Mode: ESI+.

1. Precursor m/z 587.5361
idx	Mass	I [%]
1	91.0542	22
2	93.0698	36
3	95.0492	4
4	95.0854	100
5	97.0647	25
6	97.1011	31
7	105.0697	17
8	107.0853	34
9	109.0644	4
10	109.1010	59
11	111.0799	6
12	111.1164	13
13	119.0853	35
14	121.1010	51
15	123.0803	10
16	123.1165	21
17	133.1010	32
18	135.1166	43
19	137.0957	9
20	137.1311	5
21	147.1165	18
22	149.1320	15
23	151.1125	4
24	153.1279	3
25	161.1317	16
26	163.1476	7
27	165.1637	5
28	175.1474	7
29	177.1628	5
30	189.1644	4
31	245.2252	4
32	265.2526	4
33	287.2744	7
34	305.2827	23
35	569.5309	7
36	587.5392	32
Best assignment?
Tentative composition C39H71O3+. Eluted at 3463 s.
Fragment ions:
  91.0542 = C7H7+
  93.0698 = C7H9+
  95.0854 = C7H11+
  97.0647 = C6H9O+
  97.1011 = C7H13+
  105.0697 = C8H9+
  107.0853 = C8H11+
  109.1010 = C8H13+
  111.0799 = C7H11O+
  111.1164 = C8H15+
  119.0853 = C9H11+
  121.1010 = C9H13+
  123.0803 = C8H11O+
  123.1165 = C9H15+
  133.1010 = C10H13+
  135.1166 = C10H15+
  137.0957 = C9H13O+
  147.1165 = C11H15+
  149.1320 = C11H17+
  161.1317 = C12H17+
  163.1476 = C12H19+
  165.1637 = C12H21+
  175.1474 = C13H19+
  177.1628 = C13H21+
  189.1644 = C14H21+
  245.2252 = C18H29+
  265.2526 = C18H33O+
  305.2827 = C21H37O+
  569.5309 = C39H69O2+ (loss of H2O)
  587.5392 = C39H71O3+ (precursor)

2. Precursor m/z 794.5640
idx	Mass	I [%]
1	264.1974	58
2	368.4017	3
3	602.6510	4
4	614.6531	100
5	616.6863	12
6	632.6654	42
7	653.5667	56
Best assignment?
Tentative composition C45H81NO8P+. This scan alone may not settle the call. Some main peaks are unassigned, so the spectrum may be mixed. Eluted at 3456 s.

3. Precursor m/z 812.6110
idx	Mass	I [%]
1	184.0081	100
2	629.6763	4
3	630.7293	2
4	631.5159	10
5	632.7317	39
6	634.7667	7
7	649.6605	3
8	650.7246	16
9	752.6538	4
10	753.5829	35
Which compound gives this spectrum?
Tentative composition C46H87NO8P+. This scan alone may not settle the call. Eluted at 3440 s.

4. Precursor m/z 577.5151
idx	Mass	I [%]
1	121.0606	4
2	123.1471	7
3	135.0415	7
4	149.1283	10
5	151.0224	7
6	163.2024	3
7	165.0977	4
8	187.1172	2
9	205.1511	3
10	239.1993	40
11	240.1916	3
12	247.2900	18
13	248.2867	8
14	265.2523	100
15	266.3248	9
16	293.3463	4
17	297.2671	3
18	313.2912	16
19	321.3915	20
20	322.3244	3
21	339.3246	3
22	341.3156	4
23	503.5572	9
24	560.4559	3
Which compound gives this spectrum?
Tentative composition C37H69O4+. Eluted at 3410 s.
Fragment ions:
  239.1993 = C15H27O2+
  265.2523 = C18H33O+

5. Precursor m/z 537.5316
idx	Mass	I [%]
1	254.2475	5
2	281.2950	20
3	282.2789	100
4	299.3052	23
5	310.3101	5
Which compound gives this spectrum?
Tentatively N-[2-(hexadecanoylamino)ethyl]hexadecanamide, CCCCCCCCCCCCCCCC(=O)NCCNC(=O)CCCCCCCCCCCCCCC or a related isomer (C34H68N2O2, [M+H]+). Likely class: Fatty Acyls. Eluted at 3427 s.
Candidates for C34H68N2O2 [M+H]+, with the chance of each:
  N-[2-(hexadecanoylamino)ethyl]hexadecanamide, CCCCCCCCCCCCCCCC(=O)NCCNC(=O)CCCCCCCCCCCCCCC 0.57
  CCCCCCCCCCCCCCCCCC(=O)NCCNC(=O)CCCCCCCCCCCCC (in silico) 0.04
  other 0.39
Fragment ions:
  254.2475 = C16H32NO+
  281.2950 = C18H37N2+
  282.2789 = C18H36NO+
  299.3052 = C18H39N2O+
  310.3101 = C20H40NO+

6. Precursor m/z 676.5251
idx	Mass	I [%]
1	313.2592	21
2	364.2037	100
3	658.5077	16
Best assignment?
A weak lead: PE O-32:1, C37H74NO7P, [M+H]+. This scan alone may not settle the call. Eluted at 3413 s.

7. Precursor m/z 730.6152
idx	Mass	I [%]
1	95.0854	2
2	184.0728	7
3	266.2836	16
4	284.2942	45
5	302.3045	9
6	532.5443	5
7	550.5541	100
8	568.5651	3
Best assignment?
Likely the lipid HexCer 36:0;O2 (C42H83NO8, [M+H]+). Eluted at 3401 s.
Fragment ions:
  266.2836 = C18H36N+
  284.2942 = C18H38NO+
  302.3045 = C18H40NO2+
  532.5443 = C36H70NO+
  550.5541 = C36H72NO2+

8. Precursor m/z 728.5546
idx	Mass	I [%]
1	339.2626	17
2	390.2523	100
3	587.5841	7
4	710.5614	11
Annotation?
Tentative composition C41H79NO7P+. This scan alone may not settle the call. Eluted at 3451 s.

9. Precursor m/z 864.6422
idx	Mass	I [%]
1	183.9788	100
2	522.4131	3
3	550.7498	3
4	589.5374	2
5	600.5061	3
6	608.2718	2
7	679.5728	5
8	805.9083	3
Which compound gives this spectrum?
C50H91NO8P+; most likely C50H90NO8P as [M+H]+. No structure assigned. This scan alone may not settle the call. Eluted at 3415 s.

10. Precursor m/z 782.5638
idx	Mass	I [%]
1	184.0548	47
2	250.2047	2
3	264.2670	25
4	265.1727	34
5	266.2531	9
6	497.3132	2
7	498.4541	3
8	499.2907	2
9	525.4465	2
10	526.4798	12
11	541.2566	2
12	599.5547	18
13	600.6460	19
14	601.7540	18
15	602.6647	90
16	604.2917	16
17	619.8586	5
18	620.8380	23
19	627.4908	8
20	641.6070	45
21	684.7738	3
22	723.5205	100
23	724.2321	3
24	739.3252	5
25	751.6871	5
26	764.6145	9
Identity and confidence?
Tentative composition C42H82NNaO8P+. Eluted at 3408 s.

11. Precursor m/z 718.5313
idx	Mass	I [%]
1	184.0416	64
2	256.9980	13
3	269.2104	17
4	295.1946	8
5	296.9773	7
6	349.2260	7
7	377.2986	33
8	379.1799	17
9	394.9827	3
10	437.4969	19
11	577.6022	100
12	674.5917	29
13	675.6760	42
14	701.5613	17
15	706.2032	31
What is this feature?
Tentative composition C39H77NO8P+. This scan alone may not settle the call. Eluted at 3411 s.

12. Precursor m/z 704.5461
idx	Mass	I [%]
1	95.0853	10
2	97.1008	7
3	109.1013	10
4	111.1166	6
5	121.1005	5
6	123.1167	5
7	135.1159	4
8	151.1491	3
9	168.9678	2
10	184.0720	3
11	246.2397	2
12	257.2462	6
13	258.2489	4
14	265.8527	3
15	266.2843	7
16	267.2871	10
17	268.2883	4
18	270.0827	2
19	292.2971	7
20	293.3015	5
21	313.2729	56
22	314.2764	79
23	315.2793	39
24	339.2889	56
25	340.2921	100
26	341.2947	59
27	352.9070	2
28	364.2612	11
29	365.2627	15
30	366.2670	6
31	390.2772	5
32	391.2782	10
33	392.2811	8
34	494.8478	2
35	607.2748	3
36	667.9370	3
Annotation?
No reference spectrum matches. No formula scored well. Fragments with one fitting formula: 123.1167 C9H15+, 111.1166 C8H15+, 109.1013 C8H13+, 97.1008 C7H13+, 95.0853 C7H11+. Eluted at 3443 s.

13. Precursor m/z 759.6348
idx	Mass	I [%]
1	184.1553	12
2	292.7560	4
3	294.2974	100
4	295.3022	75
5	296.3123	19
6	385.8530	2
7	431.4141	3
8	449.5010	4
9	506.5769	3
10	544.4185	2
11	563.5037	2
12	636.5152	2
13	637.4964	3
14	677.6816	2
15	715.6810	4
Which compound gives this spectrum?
Composition C43H88N2O6P+; not identified further. This scan alone may not settle the call. Eluted at 3427 s.

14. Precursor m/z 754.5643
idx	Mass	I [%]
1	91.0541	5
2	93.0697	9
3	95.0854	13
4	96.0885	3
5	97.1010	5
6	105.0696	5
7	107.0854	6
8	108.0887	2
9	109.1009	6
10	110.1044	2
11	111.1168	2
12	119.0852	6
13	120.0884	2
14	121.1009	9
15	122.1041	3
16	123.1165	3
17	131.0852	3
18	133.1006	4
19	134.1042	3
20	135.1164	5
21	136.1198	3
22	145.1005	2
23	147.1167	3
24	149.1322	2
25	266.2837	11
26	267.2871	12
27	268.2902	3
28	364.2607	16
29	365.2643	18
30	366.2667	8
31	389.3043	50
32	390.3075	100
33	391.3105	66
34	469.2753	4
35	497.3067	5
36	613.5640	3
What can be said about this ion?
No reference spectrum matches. No formula scored well. Fragments with one fitting formula: 121.1009 C9H13+, 119.0852 C9H11+, 109.1009 C8H13+, 107.0854 C8H11+, 105.0696 C8H9+, 95.0854 C7H11+, 93.0697 C7H9+. Eluted at 3412 s.

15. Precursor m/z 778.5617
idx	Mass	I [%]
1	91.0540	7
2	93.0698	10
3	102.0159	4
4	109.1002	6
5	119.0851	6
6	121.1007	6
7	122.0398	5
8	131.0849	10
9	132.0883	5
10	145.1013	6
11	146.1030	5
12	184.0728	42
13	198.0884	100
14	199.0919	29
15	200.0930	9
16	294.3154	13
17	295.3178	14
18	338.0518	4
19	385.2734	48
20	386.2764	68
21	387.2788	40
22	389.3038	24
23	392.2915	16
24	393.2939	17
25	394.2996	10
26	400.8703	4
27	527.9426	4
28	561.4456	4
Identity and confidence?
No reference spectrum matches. No formula scored well. Fragments with one fitting formula: 145.1013 C11H13+, 131.0849 C10H11+, 121.1007 C9H13+, 119.0851 C9H11+, 109.1002 C8H13+, 93.0698 C7H9+, 91.0540 C7H7+. Eluted at 3427 s.

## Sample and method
Organism: Mus musculus
Acquired on: LTQ Orbitrap Velos
Method: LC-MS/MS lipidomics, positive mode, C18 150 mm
Extract: MPLEx chloroform/methanol, lipid phase
Strain: C57BL/6J
Material: brain cortex
Time: 2 days
Treatment: mock (PBS)
Data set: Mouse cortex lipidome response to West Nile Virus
